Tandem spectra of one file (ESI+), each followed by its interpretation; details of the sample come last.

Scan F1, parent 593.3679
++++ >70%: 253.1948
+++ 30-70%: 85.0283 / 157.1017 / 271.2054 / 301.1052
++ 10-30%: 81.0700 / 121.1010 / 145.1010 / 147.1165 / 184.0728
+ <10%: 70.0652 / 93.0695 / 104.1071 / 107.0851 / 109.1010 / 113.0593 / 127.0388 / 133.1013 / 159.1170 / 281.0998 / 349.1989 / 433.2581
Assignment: By mass alone: 159.1170 C12H15+, 157.1017 C12H13+, 147.1165 C11H15+, 145.1010 C11H13+, 133.1013 C10H13+, 127.0388 C6H7O3+, 121.1010 C9H13+, 113.0593 C6H9O2+, 109.1010 C8H13+, 107.0851 C8H11+, 104.1071 C5H14NO+, 93.0695 C7H9+, 85.0283 C4H5O2+, 81.0700 C6H9+, 70.0652 C4H8N+. Formula: undetermined. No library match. RT = 5.1 min

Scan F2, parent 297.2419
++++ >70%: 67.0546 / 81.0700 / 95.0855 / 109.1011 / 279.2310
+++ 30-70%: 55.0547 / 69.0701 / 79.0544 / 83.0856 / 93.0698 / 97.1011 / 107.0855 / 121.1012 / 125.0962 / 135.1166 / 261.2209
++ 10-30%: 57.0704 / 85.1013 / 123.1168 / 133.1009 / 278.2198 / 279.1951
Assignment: A weak lead: FA 18:1;O2, C18H34O4, [M+H-H2O]+. RT = 5.2 min.
Assigned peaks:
  55.0547 = C4H7+
  57.0704 = C4H9+
  67.0546 = C5H7+
  69.0701 = C5H9+
  79.0544 = C6H7+
  81.0700 = C6H9+
  83.0856 = C6H11+
  85.1013 = C6H13+
  93.0698 = C7H9+
  95.0855 = C7H11+
  97.1011 = C7H13+
  107.0855 = C8H11+
  109.1011 = C8H13+
  121.1012 = C9H13+
  123.1168 = C9H15+
  125.0962 = C8H13O+
  133.1009 = C10H13+
  135.1166 = C10H15+
  261.2209 = C18H29O+
  279.2310 = C18H31O2+

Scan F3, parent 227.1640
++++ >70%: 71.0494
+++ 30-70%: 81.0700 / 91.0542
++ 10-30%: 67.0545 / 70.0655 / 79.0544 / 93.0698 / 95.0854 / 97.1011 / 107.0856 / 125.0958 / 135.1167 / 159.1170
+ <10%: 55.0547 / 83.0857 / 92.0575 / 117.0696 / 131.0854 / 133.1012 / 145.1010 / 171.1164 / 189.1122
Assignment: By mass alone: 135.1167 C10H15+, 125.0958 C8H13O+, 107.0856 C8H11+, 97.1011 C7H13+, 95.0854 C7H11+, 93.0698 C7H9+, 83.0857 C6H11+, 81.0700 C6H9+, 79.0544 C6H7+, 71.0494 C4H7O+, 67.0545 C5H7+, 55.0547 C4H7+. Formula: undetermined. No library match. RT = 5.0 min

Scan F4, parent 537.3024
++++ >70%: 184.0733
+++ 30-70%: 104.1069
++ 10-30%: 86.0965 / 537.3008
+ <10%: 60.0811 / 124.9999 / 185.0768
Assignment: By mass alone: 104.1069 C5H14NO+, 86.0965 C5H12N+. Often a marker: 104.1069 (choline); isomers are possible. Formula: undetermined. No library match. RT = 5.2 min

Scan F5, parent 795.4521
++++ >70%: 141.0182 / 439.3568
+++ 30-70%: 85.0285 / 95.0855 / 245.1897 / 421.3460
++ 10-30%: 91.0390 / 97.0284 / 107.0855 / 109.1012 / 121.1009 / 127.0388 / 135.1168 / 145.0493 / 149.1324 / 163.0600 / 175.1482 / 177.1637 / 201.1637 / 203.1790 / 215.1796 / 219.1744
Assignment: Ion C42H67O14+, likely [M+H]+ of C42H66O14; structure open. Class: Prenol lipids. RT = 5.2 min.
Ranked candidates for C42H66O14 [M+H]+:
  14% CC1(C)CC(=O)C2(C)CCC3(C)C(=CCC4C5(C)CCC(OC6OC(C(=O)O)C(O)C(O)C6OC6OC(CO)C(O)C(O)C6O)C(C)(CO)C5CCC43C)C2C1
  86% none of these
Assigned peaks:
  85.0285 = C4H5O2+
  91.0390 = C3H7O3+
  95.0855 = C7H11+
  97.0284 = C5H5O2+
  107.0855 = C8H11+
  109.1012 = C8H13+
  121.1009 = C9H13+
  127.0388 = C6H7O3+
  135.1168 = C10H15+
  141.0182 = C6H5O4+
  145.0493 = C6H9O4+
  149.1324 = C11H17+
  163.0600 = C6H11O5+
  175.1482 = C13H19+
  177.1637 = C13H21+
  201.1637 = C15H21+
  203.1790 = C15H23+
  215.1796 = C16H23+
  219.1744 = C15H23O+
  245.1897 = C17H25O+
  421.3460 = C30H45O+
  439.3568 = C30H47O2+

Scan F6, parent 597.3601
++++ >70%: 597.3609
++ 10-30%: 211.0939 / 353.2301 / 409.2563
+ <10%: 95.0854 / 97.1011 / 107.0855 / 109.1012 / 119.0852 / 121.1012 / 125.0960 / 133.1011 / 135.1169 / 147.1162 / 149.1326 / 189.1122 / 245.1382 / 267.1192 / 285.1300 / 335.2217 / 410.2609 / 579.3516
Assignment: Ion C30H54NaO10+, likely [M+Na]+ of C30H54O10; structure open. RT = 5.1 min.
Assigned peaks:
  95.0854 = C7H11+
  97.1011 = C7H13+
  107.0855 = C8H11+
  109.1012 = C8H13+
  119.0852 = C9H11+
  121.1012 = C9H13+
  125.0960 = C8H13O+
  133.1011 = C10H13+
  135.1169 = C10H15+
  147.1162 = C11H15+
  149.1326 = C11H17+
  189.1122 = C9H17O4+
  211.0939 = C9H16NaO4+
  245.1382 = C12H21O5+
  267.1192 = C12H20NaO5+
  285.1300 = C12H22NaO6+
  335.2217 = C20H31O4+
  353.2301 = C18H34NaO5+
  409.2563 = C21H38NaO6+
  579.3516 = C30H52NaO9+
  597.3609 = C30H54NaO10+ (precursor)

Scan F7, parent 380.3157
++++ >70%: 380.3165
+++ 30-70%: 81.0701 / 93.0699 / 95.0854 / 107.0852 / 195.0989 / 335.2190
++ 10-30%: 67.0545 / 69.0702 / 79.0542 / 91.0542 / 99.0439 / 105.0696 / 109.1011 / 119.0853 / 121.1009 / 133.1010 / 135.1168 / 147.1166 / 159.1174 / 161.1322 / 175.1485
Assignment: The ion is C23H42NO3+. RT = 5.1 min.
Assigned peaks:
  67.0545 = C5H7+
  69.0702 = C5H9+
  79.0542 = C6H7+
  81.0701 = C6H9+
  91.0542 = C7H7+
  93.0699 = C7H9+
  95.0854 = C7H11+
  99.0439 = C5H7O2+
  105.0696 = C8H9+
  107.0852 = C8H11+
  109.1011 = C8H13+
  119.0853 = C9H11+
  121.1009 = C9H13+
  133.1010 = C10H13+
  135.1168 = C10H15+
  147.1166 = C11H15+
  159.1174 = C12H15+
  161.1322 = C12H17+
  175.1485 = C13H19+
  380.3165 = C23H42NO3+ (precursor)

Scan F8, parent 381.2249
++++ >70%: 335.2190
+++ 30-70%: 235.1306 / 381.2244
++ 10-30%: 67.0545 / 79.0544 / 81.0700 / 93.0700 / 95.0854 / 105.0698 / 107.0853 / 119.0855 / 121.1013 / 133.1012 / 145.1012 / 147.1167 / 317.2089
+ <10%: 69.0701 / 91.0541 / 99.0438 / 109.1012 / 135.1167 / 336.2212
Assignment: Precursor loses CH2O2 to 335.2190, CH2O2 + H2O to 317.2089. By mass alone: 147.1167 C11H15+, 145.1012 C11H13+, 135.1167 C10H15+, 133.1012 C10H13+, 121.1013 C9H13+, 119.0855 C9H11+, 109.1012 C8H13+, 107.0853 C8H11+, 105.0698 C8H9+, 99.0438 C5H7O2+, 95.0854 C7H11+, 93.0700 C7H9+, 91.0541 C7H7+, 81.0700 C6H9+, 79.0544 C6H7+, 69.0701 C5H9+, 67.0545 C5H7+. Formula candidates: C19H34NaO6+, score 0.11. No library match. RT = 5.0 min

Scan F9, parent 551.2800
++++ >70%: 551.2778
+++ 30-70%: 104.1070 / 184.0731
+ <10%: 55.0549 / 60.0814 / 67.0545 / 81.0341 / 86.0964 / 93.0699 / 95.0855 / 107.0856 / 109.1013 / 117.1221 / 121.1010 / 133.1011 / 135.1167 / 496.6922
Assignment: By mass alone: 135.1167 C10H15+, 133.1011 C10H13+, 121.1010 C9H13+, 109.1013 C8H13+, 107.0856 C8H11+, 104.1070 C5H14NO+, 95.0855 C7H11+, 93.0699 C7H9+, 86.0964 C5H12N+, 81.0341 C5H5O+, 67.0545 C5H7+, 60.0814 C3H10N+. Often a marker: 104.1070 (choline); isomers are possible. Formula: undetermined. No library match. RT = 5.1 min

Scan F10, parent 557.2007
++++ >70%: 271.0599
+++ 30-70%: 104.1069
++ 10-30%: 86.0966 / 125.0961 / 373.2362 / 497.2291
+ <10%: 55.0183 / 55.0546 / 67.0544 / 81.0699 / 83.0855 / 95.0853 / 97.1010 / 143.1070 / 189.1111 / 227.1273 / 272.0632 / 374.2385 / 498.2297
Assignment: By mass alone: 125.0961 C8H13O+, 104.1069 C5H14NO+, 97.1010 C7H13+, 86.0966 C5H12N+, 83.0855 C6H11+, 81.0699 C6H9+. Often a marker: 104.1069 (choline); isomers are possible. Formula: undetermined. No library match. RT = 5.2 min

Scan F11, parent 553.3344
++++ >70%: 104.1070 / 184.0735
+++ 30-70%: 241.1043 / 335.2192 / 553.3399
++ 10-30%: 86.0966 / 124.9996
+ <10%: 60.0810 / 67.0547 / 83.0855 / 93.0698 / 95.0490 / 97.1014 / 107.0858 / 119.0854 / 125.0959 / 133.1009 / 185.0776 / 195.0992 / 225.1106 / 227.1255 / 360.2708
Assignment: By mass alone: 133.1009 C10H13+, 125.0959 C8H13O+, 104.1070 C5H14NO+, 86.0966 C5H12N+, 67.0547 C5H7+. Often a marker: 104.1070 (choline); isomers are possible. Formula: undetermined. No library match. RT = 5.1 min

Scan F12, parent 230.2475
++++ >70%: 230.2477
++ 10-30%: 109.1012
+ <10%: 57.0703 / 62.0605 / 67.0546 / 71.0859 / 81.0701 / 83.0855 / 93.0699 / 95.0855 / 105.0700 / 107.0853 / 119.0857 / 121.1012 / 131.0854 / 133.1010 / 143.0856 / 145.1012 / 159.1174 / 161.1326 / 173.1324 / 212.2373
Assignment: The ion is C14H32NO+. RT = 5.1 min

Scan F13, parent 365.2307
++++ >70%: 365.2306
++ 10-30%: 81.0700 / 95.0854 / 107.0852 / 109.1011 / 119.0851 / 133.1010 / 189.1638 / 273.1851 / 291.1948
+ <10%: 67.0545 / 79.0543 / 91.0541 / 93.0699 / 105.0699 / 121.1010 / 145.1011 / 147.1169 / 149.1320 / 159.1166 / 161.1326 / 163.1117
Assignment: Tentative composition C21H33O5+. RT = 5.2 min.
Assigned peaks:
  67.0545 = C5H7+
  79.0543 = C6H7+
  81.0700 = C6H9+
  91.0541 = C7H7+
  93.0699 = C7H9+
  95.0854 = C7H11+
  105.0699 = C8H9+
  107.0852 = C8H11+
  109.1011 = C8H13+
  119.0851 = C9H11+
  121.1010 = C9H13+
  133.1010 = C10H13+
  145.1011 = C11H13+
  147.1169 = C11H15+
  149.1320 = C11H17+
  159.1166 = C12H15+
  161.1326 = C12H17+
  163.1117 = C11H15O+
  189.1638 = C14H21+
  273.1851 = C18H25O2+
  291.1948 = C18H27O3+
  365.2306 = C21H33O5+ (precursor)

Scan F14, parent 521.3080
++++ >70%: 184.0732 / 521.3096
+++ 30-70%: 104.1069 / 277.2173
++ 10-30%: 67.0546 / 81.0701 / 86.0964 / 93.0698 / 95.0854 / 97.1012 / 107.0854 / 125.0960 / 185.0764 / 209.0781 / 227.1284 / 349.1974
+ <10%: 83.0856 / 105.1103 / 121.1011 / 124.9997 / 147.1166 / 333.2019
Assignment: By mass alone: 147.1166 C11H15+, 125.0960 C8H13O+, 121.1011 C9H13+, 107.0854 C8H11+, 104.1069 C5H14NO+, 97.1012 C7H13+, 95.0854 C7H11+, 93.0698 C7H9+, 86.0964 C5H12N+, 83.0856 C6H11+, 81.0701 C6H9+, 67.0546 C5H7+. Often a marker: 104.1069 (choline); isomers are possible. Formula: undetermined. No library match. RT = 5.2 min

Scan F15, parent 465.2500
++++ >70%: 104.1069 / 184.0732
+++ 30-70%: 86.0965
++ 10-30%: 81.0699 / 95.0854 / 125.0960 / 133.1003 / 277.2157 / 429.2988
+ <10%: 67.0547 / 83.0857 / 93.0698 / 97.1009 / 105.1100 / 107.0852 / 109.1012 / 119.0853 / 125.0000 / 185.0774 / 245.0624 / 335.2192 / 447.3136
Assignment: By mass alone: 125.0960 C8H13O+, 119.0853 C9H11+, 109.1012 C8H13+, 107.0852 C8H11+, 104.1069 C5H14NO+, 97.1009 C7H13+, 95.0854 C7H11+, 93.0698 C7H9+, 86.0965 C5H12N+, 83.0857 C6H11+, 81.0699 C6H9+, 67.0547 C5H7+. Often a marker: 104.1069 (choline); isomers are possible. Formula: undetermined. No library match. RT = 5.1 min

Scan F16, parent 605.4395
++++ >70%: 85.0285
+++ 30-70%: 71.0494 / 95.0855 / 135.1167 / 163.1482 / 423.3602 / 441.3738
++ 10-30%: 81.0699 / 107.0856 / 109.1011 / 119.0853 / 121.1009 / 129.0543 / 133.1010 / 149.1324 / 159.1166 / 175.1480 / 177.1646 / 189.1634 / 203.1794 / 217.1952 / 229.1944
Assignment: Ion C36H61O7+, likely [M+H]+ of C36H60O7; structure open. RT = 5.1 min.
Assigned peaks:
  71.0494 = C4H7O+
  81.0699 = C6H9+
  85.0285 = C4H5O2+
  95.0855 = C7H11+
  107.0856 = C8H11+
  109.1011 = C8H13+
  119.0853 = C9H11+
  121.1009 = C9H13+
  129.0543 = C6H9O3+
  133.1010 = C10H13+
  135.1167 = C10H15+
  149.1324 = C11H17+
  159.1166 = C12H15+
  163.1482 = C12H19+
  175.1480 = C13H19+
  177.1646 = C13H21+
  189.1634 = C14H21+
  203.1794 = C15H23+
  217.1952 = C16H25+
  229.1944 = C17H25+
  423.3602 = C30H47O+
  441.3738 = C30H49O2+

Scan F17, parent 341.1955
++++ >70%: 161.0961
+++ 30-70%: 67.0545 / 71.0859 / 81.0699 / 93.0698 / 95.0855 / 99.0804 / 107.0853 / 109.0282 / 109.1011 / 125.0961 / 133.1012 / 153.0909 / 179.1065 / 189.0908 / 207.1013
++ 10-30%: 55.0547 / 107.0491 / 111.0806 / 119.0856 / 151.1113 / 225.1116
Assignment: Tentative composition C18H29O6+. RT = 5.2 min.
Assigned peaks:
  55.0547 = C4H7+
  67.0545 = C5H7+
  71.0859 = C5H11+
  81.0699 = C6H9+
  93.0698 = C7H9+
  95.0855 = C7H11+
  99.0804 = C6H11O+
  107.0491 = C7H7O+
  107.0853 = C8H11+
  109.0282 = C6H5O2+
  109.1011 = C8H13+
  111.0806 = C7H11O+
  119.0856 = C9H11+
  125.0961 = C8H13O+
  133.1012 = C10H13+
  151.1113 = C10H15O+
  153.0909 = C9H13O2+
  161.0961 = C11H13O+
  179.1065 = C11H15O2+
  207.1013 = C12H15O3+
  225.1116 = C12H17O4+

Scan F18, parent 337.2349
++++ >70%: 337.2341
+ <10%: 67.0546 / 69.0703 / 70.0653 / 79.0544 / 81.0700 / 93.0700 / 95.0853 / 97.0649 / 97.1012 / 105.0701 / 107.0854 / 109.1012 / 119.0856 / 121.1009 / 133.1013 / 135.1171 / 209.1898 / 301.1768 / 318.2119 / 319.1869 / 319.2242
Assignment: Precursor loses H2O to 319.2242. By mass alone: 135.1171 C10H15+, 133.1013 C10H13+, 121.1009 C9H13+, 119.0856 C9H11+, 109.1012 C8H13+, 107.0854 C8H11+, 105.0701 C8H9+, 97.1012 C7H13+, 97.0649 C6H9O+, 95.0853 C7H11+, 93.0700 C7H9+, 81.0700 C6H9+, 79.0544 C6H7+, 70.0653 C4H8N+, 69.0703 C5H9+, 67.0546 C5H7+. Often a marker: 70.0653 (proline immonium); isomers are possible. Formula: undetermined. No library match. RT = 5.1 min

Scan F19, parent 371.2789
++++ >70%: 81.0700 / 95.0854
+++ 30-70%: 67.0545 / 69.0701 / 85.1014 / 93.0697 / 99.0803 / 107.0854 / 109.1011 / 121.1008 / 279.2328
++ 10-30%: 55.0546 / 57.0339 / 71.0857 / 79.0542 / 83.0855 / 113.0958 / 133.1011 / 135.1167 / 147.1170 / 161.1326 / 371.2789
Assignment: Ion C21H39O5+, likely [M+H]+ of C21H38O5; structure open. RT = 5.1 min.
Assigned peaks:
  55.0546 = C4H7+
  57.0339 = C3H5O+
  67.0545 = C5H7+
  69.0701 = C5H9+
  71.0857 = C5H11+
  79.0542 = C6H7+
  81.0700 = C6H9+
  83.0855 = C6H11+
  85.1014 = C6H13+
  93.0697 = C7H9+
  95.0854 = C7H11+
  99.0803 = C6H11O+
  107.0854 = C8H11+
  109.1011 = C8H13+
  113.0958 = C7H13O+
  121.1008 = C9H13+
  133.1011 = C10H13+
  135.1167 = C10H15+
  147.1170 = C11H15+
  161.1326 = C12H17+
  279.2328 = C18H31O2+
  371.2789 = C21H39O5+ (precursor)

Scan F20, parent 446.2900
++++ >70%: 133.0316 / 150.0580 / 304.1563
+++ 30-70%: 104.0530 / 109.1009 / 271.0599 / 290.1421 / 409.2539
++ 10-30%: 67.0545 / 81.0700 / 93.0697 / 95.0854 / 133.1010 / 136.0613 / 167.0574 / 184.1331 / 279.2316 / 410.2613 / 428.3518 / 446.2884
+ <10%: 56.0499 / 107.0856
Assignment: By mass alone: 133.1010 C10H13+, 109.1009 C8H13+, 107.0856 C8H11+, 95.0854 C7H11+, 93.0697 C7H9+, 81.0700 C6H9+, 67.0545 C5H7+, 56.0499 C3H6N+. Formula: undetermined. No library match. RT = 5.0 min

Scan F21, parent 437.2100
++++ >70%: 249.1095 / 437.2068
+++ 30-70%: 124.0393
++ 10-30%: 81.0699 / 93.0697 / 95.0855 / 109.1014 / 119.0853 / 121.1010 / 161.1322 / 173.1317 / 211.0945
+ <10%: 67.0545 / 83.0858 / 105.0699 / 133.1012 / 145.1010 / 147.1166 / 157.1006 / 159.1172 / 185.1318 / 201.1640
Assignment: By mass alone: 173.1317 C13H17+, 161.1322 C12H17+, 159.1172 C12H15+, 157.1006 C12H13+, 147.1166 C11H15+, 145.1010 C11H13+, 133.1012 C10H13+, 124.0393 C6H6NO2+, 121.1010 C9H13+, 119.0853 C9H11+, 109.1014 C8H13+, 105.0699 C8H9+, 95.0855 C7H11+, 93.0697 C7H9+, 83.0858 C6H11+, 81.0699 C6H9+, 67.0545 C5H7+. Formula: undetermined. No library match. RT = 5.1 min

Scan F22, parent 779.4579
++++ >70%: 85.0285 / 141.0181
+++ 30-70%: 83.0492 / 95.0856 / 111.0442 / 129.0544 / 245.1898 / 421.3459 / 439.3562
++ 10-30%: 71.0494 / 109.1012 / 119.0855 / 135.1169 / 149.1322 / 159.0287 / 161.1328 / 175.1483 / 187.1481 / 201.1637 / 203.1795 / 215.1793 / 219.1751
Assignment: Tentative composition C42H67O13+. RT = 5.2 min.
Assigned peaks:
  71.0494 = C4H7O+
  83.0492 = C5H7O+
  85.0285 = C4H5O2+
  95.0856 = C7H11+
  109.1012 = C8H13+
  111.0442 = C6H7O2+
  119.0855 = C9H11+
  129.0544 = C6H9O3+
  135.1169 = C10H15+
  141.0181 = C6H5O4+
  149.1322 = C11H17+
  159.0287 = C6H7O5+
  161.1328 = C12H17+
  175.1483 = C13H19+
  187.1481 = C14H19+
  201.1637 = C15H21+
  203.1795 = C15H23+
  215.1793 = C16H23+
  219.1751 = C15H23O+
  245.1898 = C17H25O+
  421.3459 = C30H45O+
  439.3562 = C30H47O2+

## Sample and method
Source given for the study: C57BL/6N
Mass spectrometer: Q Exactive
Extract: methanol-water (1:1)
Latitude and longitude as deposited: 42.06 N, 87.67 W
Method: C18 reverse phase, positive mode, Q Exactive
Material: control food
Time: post stress
Dataset: ONR Primary - Stool
